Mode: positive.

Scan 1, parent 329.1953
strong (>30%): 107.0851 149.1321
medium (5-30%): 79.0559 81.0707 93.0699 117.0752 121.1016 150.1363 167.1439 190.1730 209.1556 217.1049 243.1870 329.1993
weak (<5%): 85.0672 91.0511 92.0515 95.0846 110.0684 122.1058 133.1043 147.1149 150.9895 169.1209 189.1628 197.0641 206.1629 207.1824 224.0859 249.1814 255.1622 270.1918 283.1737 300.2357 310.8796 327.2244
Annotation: Ion C17H29O6+, likely [M+H]+ of C17H28O6; structure open. A better scan would help confirm this. Estimated probability 0.88. RT 5.2 min.
Peak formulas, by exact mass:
  189.1628 C14H21+
  149.1321 C11H17+
  121.1016 C9H13+
  107.0851 C8H11+
  93.0699 C7H9+
  81.0707 C6H9+

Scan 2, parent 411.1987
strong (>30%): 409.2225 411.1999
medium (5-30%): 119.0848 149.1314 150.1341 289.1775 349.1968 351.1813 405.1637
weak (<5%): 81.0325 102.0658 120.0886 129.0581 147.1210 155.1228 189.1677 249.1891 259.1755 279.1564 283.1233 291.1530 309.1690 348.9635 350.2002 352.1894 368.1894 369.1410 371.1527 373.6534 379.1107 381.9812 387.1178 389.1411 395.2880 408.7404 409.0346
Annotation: Ion formula probably C19H32NaO8+. RT 5.2 min.

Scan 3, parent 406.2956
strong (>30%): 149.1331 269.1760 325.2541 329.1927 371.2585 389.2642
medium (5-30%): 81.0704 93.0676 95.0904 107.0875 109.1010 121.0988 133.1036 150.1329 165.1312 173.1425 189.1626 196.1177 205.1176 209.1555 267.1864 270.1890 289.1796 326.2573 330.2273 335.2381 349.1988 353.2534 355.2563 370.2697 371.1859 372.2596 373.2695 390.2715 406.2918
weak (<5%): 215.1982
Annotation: Ion formula C24H40NO4+; adduct and structure open. A better scan would help confirm this. RT 5.1 min.

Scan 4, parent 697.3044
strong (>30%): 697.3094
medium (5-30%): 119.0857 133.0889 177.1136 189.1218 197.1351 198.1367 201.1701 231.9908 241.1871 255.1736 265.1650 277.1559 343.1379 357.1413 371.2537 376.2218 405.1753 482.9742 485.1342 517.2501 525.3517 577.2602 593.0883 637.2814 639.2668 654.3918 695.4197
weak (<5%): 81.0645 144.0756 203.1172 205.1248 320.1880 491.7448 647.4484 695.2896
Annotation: Mass differences fit C2H4O2 to 637.2814. Low-mass fragments fit 144.0756 C5H10N3O2+, 119.0857 C9H11+. No formula scored well. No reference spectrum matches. RT 5.2 min.

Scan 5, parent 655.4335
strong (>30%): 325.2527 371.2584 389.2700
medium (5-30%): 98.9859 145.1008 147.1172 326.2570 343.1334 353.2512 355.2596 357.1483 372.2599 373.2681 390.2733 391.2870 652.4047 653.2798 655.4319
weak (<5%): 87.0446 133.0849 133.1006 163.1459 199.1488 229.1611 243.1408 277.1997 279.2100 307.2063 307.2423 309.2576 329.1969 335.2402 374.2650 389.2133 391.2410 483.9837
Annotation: Low-mass fragments fit 147.1172 C11H15+, 145.1008 C11H13+. No formula scored well. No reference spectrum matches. RT 5.1 min.

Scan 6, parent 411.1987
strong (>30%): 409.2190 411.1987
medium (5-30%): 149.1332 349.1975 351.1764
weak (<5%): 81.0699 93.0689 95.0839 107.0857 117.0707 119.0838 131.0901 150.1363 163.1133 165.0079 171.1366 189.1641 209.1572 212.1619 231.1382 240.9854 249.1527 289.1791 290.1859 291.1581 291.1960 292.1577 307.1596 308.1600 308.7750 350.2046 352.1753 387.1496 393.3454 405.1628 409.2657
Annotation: Ion C19H32NaO8+, likely [M+Na]+ of C19H32O8; structure open. RT 5.2 min.

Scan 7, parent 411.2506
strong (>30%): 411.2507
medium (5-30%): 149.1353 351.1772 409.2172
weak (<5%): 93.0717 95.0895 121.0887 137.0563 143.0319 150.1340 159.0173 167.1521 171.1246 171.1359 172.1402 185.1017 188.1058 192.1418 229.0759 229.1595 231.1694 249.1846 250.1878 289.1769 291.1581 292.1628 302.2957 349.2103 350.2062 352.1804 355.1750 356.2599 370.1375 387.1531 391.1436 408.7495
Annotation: Ion formula probably C24H36NaO4+. A better scan would help confirm this. RT 5.1 min.

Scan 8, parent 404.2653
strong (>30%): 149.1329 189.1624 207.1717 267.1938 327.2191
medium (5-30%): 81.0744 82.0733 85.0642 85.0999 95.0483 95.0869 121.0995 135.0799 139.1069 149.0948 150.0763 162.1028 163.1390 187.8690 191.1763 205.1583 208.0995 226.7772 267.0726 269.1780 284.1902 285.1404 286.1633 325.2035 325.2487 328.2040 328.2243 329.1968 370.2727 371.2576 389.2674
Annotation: Ion C20H38NO7+, likely [M+NH4]+ of C20H34O7; structure open. A better scan would help confirm this. Estimated probability 0.71. RT 5.2 min.
Peak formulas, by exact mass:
  329.1968 C17H29O6+
  286.1633 C14H24NO5+
  269.1780 C18H23NO+•
  267.1938 C16H27O3+
  205.1583 C14H21O+
  189.1624 C14H21+
  162.1028 C11H14O+•
  150.0763 C5H12NO4+
  149.1329 C11H17+
  149.0948 C10H13O+
  135.0799 C9H11O+
  95.0483 C6H7O+
  85.0999 C6H13+
  85.0642 C5H9O+

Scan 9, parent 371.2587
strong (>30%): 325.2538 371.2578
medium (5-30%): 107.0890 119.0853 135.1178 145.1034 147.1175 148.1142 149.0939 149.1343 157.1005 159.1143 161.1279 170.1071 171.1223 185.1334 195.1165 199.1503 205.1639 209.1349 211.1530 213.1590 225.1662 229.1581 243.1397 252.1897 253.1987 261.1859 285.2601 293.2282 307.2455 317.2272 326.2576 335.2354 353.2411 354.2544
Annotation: Ion formula probably C24H35O3+. A better scan would help confirm this. Estimated probability 0.90. RT 5.1 min.
Peak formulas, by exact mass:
  371.2578 C24H35O3+ precursor
  354.2544 C24H34O2+•
  335.2354 C24H31O+
  325.2538 C23H33O+
  317.2272 C24H29+
  261.1859 C17H25O2+
  229.1581 C16H21O+
  195.1165 C15H15+
  157.1005 C12H13+
  147.1175 C11H15+
  119.0853 C9H11+

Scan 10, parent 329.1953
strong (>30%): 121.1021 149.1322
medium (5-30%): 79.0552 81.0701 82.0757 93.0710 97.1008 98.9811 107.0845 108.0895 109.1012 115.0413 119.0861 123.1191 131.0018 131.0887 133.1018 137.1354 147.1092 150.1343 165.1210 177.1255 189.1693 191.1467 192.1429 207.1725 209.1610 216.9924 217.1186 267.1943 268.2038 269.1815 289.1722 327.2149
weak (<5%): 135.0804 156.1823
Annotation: Ion formula probably C17H29O6+. Estimated probability 0.61. RT 5.1 min.
Peak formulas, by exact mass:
  267.1943 C16H27O3+
  149.1322 C11H17+
  135.0804 C9H11O+
  119.0861 C9H11+
  109.1012 C8H13+
  107.0845 C8H11+
  97.1008 C7H13+
  81.0701 C6H9+
Structure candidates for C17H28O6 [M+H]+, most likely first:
  2-(1-adamantylmethoxy)-6-(hydroxymethyl)oxane-3,4,5-triol, OCC1OC(OCC23CC4CC(CC(C4)C2)C3)C(O)C(O)C1O 0.14
  not listed 0.86

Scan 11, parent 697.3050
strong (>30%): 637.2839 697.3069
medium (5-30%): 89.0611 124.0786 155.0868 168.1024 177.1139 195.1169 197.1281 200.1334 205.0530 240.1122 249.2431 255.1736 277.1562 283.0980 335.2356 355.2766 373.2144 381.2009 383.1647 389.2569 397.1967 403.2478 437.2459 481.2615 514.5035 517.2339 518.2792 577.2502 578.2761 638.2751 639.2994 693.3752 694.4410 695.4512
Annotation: Ion formula probably C32H50NaO15+. A better scan would help confirm this. RT 5.2 min.

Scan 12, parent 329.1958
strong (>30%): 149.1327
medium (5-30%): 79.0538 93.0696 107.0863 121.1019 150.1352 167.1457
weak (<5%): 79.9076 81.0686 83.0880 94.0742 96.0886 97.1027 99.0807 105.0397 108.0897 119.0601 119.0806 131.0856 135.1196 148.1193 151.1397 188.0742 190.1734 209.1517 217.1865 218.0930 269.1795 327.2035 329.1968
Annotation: Ion C17H29O6+, likely [M+H]+ of C17H28O6; structure open. Estimated probability 0.89. RT 5.2 min.
Peak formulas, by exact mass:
  329.1968 C17H29O6+ precursor
  149.1327 C11H17+
  121.1019 C9H13+
  107.0863 C8H11+
  93.0696 C7H9+
  79.0538 C6H7+

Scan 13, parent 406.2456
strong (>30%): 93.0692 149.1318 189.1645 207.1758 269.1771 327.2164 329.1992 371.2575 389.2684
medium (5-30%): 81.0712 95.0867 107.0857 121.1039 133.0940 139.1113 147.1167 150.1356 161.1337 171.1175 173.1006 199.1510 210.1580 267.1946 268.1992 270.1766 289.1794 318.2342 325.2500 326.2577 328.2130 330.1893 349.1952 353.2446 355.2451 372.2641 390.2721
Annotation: Ion formula probably C19H36NO8+. RT 5.2 min.

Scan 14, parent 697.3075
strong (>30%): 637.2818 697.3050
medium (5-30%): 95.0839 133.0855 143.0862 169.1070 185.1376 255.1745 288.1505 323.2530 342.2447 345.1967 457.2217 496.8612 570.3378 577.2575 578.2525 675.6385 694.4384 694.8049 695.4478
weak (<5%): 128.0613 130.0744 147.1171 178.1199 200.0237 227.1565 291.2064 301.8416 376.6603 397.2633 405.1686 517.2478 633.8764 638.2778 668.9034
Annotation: Ion formula probably C32H50NaO15+. A better scan would help confirm this. Estimated probability 0.75. RT 5.2 min.
Peak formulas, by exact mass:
  697.3050 C32H50NaO15+ precursor
  637.2818 C30H46NaO13+
  577.2575 C28H42NaO11+
  517.2478 C21H41O14+
  323.2530 C18H36NaO3+
  288.1505 C21H20O+•
  255.1745 C18H23O+
  147.1171 C11H15+
  143.0862 C11H11+
  128.0613 C10H8+•

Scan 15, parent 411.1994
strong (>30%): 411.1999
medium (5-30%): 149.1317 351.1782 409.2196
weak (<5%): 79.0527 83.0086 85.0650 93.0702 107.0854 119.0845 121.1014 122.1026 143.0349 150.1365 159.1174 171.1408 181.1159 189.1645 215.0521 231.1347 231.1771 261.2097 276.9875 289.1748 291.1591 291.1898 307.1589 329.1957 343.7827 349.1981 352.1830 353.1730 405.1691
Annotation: Ion C19H32NaO8+, likely [M+Na]+ of C19H32O8; structure open. Class: Carboxylic acids and derivatives. Estimated probability 0.97. RT 5.2 min.
Peak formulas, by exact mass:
  411.1999 C19H32NaO8+ precursor
  351.1782 C17H28NaO6+
  349.1981 C18H30NaO5+
  329.1957 C17H29O6+
  291.1591 C17H23O4+
  231.1347 C13H20NaO2+
  189.1645 C14H21+
  149.1317 C11H17+
  121.1014 C9H13+
  119.0845 C9H11+
  107.0854 C8H11+
  93.0702 C7H9+

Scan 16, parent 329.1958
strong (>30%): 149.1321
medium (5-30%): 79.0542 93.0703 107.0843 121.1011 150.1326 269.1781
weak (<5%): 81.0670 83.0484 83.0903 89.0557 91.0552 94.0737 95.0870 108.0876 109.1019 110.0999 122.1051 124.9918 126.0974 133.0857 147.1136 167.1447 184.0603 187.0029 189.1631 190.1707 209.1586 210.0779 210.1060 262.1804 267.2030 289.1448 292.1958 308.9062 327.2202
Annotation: Ion C17H29O6+, likely [M+H]+ of C17H28O6; structure open. Estimated probability 0.88. RT 5.2 min.
Peak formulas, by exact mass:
  189.1631 C14H21+
  149.1321 C11H17+
  121.1011 C9H13+
  107.0843 C8H11+
  93.0703 C7H9+
  79.0542 C6H7+

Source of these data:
Organism or sample type: Homo sapiens
Mass spectrometer: maXis
Study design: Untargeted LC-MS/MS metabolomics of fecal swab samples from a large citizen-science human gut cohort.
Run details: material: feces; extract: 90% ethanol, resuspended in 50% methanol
Data set: AmericanGut3K dataset
Tags: Fecal
